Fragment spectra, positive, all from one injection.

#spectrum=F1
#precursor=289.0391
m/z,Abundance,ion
149.061,1000,C9H9O2+
163.076,409,C10H11O2+
123.047,144,
131.051,111,C9H7O+
191.070,101,
150.065,76,
121.067,61,C8H9O+
229.018,44,C9H9O5S+ (C2H4O2 lost)
164.080,41,
147.045,36,
135.081,28,
203.003,27,
117.072,26,
145.065,26,
Result: Ion C11H13O7S+, likely [M+H]+ of C11H12O7S; structure open. Estimated probability 0.77. tR 1.3 min.

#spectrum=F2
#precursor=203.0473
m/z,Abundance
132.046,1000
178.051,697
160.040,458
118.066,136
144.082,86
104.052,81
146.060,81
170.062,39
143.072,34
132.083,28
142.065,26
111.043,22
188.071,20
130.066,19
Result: Not annotated. tR 1.1 min.

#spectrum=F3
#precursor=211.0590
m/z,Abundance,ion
149.061,1000,
123.045,785,C7H7O2+ (CH5NaO3 lost)
121.066,436,
103.055,200,C8H7+
134.060,140,
163.077,134,
107.050,125,C7H7O+
150.065,122,
93.071,115,C7H9+
95.049,100,C6H7O+
77.040,82,C6H5+
147.045,60,
81.071,58,C6H9+
134.038,58,
Result: Ion C8H12NaO5+, likely [M+Na]+ of C8H12O5; structure open. This ion alone may not settle the call. Estimated probability 0.76. tR 1.1 min.

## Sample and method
Organism or sample type: Homo sapiens
MS platform: maXis
Preparation in this study: Swabs extracted in 90% ethanol; samples injected in 50% MeOH with 1 uM sulfadimethoxine; C18 reversed-phase UHPLC on a Bruker maXis Impact, positive mode MS/MS.
Method: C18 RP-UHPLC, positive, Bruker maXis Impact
Material: urine
Clinical group: pregnant
Treatment: before probiotic supplement
Study: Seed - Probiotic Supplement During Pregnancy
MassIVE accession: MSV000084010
